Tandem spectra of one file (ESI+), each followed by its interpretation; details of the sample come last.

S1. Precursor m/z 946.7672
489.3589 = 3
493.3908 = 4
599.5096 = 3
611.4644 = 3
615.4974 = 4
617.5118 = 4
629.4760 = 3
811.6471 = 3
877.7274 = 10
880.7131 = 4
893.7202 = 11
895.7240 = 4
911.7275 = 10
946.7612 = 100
Losses from the precursor: H2O + NH3 to 911.7275. No formula scored well. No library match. Retention time: 7.8 min.

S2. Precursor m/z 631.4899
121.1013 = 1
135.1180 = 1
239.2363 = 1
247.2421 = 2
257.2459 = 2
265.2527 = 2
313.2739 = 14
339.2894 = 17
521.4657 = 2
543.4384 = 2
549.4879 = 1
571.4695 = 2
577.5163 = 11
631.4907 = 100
Best ion formula, uncertain: C37H68NaO6+. Retention time: 7.9 min.
Peak formulas, by exact mass: m/z 571.4695 C35H64NaO4+ loss of C2H4O2; m/z 313.2739 C19H37O3+; m/z 265.2527 C18H33O+; m/z 247.2421 C18H31+; m/z 239.2363 C16H31O+; m/z 135.1180 C10H15+; m/z 121.1013 C9H13+

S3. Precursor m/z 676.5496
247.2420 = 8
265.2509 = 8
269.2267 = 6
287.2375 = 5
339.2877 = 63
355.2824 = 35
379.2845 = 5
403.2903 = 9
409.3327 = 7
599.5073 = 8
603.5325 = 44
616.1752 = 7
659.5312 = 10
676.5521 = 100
Best ion formula, uncertain: C41H74NO6+. Retention time: 8.0 min.
Peak formulas, by exact mass: m/z 676.5521 C41H74NO6+ (precursor); m/z 603.5325 C39H71O4+ loss of C2H3NO2; m/z 599.5073 C39H67O4+ loss of C2H7NO2; m/z 409.3327 C25H45O4+; m/z 379.2845 C23H39O4+; m/z 339.2877 C21H39O3+; m/z 287.2375 C20H31O+; m/z 269.2267 C20H29+; m/z 247.2420 C18H31+

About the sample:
Source given for the study: Homo sapiens/Rattus norvegicus
Method: QTOF positive mode
Project: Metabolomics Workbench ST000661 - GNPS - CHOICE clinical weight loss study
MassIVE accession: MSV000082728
